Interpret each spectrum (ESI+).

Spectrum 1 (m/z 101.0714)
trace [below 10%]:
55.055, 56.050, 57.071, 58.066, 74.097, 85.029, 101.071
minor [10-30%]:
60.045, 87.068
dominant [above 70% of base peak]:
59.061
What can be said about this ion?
C4H9N2O+; most likely C4H8N2O as [M+H]+. No structure assigned. Estimated probability 0.81. RT 3.3 min.
Assigned peaks: m/z 101.071 C4H9N2O+ precursor | m/z 60.045 C2H6NO+ | m/z 59.061 C2H7N2+ | m/z 58.066 C3H8N+ | m/z 56.050 C3H6N+

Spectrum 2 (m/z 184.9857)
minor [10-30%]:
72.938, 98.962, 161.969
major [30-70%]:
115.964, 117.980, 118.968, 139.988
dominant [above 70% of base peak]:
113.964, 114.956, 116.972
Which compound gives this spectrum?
Reads as inorganic or metal-containing ion. Estimated probability 0.80. RT 3.3 min.

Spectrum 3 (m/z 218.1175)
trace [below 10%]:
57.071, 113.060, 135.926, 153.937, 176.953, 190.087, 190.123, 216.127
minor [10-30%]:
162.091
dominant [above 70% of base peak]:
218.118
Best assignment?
C13H16NO2+; most likely C13H15NO2 as [M+H]+. No structure assigned. Estimated probability 0.79. RT 3.3 min.
Assigned peaks: m/z 218.118 C13H16NO2+ precursor | m/z 190.123 C12H16NO+ | m/z 190.087 C11H12NO2+ | m/z 162.091 C10H12NO+ | m/z 113.060 C6H9O2+ | m/z 57.071 C4H9+
Chance of each structure for C13H15NO2 [M+H]+: O=Cc1cc2c3c(c1O)CCCN3CCC2, p=12% | not listed, p=88%

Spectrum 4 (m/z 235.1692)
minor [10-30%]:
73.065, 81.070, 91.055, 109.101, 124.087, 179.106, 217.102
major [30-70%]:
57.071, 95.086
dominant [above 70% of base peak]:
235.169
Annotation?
C15H23O2+; most likely C15H22O2 as [M+H]+. No structure assigned. Estimated probability 0.82. RT 3.2 min.
Assigned peaks: m/z 235.169 C15H23O2+ precursor | m/z 179.106 C11H15O2+ | m/z 109.101 C8H13+ | m/z 95.086 C7H11+ | m/z 91.055 C7H7+ | m/z 81.070 C6H9+ | m/z 73.065 C4H9O+ | m/z 57.071 C4H9+

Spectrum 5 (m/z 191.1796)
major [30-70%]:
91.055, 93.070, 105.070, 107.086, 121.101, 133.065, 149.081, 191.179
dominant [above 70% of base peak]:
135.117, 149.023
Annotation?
Mass differences fit C4H8 to 135.117. Fragments with one fitting formula: 135.117 C10H15+, 121.101 C9H13+, 107.086 C8H11+, 105.070 C8H9+, 93.070 C7H9+, 91.055 C7H7+. Possible markers: 91.055 (benzyl or tropylium). RT 3.2 min.

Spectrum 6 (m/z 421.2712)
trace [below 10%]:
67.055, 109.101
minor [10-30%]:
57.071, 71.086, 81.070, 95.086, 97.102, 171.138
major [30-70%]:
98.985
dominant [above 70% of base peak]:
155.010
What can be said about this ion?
Tentative composition C21H42O6P+. Estimated probability 0.74. RT 3.3 min.
Assigned peaks: m/z 171.138 C10H19O2+ | m/z 155.010 C3H8O5P+ | m/z 109.101 C8H13+ | m/z 98.985 H4O4P+ | m/z 97.102 C7H13+ | m/z 95.086 C7H11+ | m/z 81.070 C6H9+ | m/z 71.086 C5H11+ | m/z 67.055 C5H7+ | m/z 57.071 C4H9+
Chance of each structure for C21H41O6P [M+H]+: CPA(18:0/0:0), CCCCCCCCCCCCCCCCCC(=O)OCC1COP(=O)(O)O1, p=41% | not listed, p=59%

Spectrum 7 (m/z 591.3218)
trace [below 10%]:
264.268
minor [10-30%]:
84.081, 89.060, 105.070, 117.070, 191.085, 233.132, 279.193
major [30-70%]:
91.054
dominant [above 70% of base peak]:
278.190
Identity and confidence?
Tentative composition C38H43N2O4+. Estimated probability 0.71. RT 3.3 min.
Assigned peaks: m/z 278.190 C20H24N+ | m/z 191.085 C15H11+ | m/z 117.070 C9H9+ | m/z 105.070 C8H9+ | m/z 91.054 C7H7+ | m/z 84.081 C5H10N+

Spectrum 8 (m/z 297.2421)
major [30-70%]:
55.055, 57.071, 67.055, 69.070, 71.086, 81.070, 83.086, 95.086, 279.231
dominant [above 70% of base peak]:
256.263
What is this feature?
Composition C18H33O3+; not identified further. Estimated probability 1.00. RT 3.3 min.
Assigned peaks: m/z 95.086 C7H11+ | m/z 83.086 C6H11+ | m/z 81.070 C6H9+ | m/z 71.086 C5H11+ | m/z 69.070 C5H9+ | m/z 67.055 C5H7+ | m/z 57.071 C4H9+ | m/z 55.055 C4H7+

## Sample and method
Organism: Mus musculus
Acquired on: Q Exactive
Run type: standard
Method: C8 column, positive mode, Q Exactive
Title: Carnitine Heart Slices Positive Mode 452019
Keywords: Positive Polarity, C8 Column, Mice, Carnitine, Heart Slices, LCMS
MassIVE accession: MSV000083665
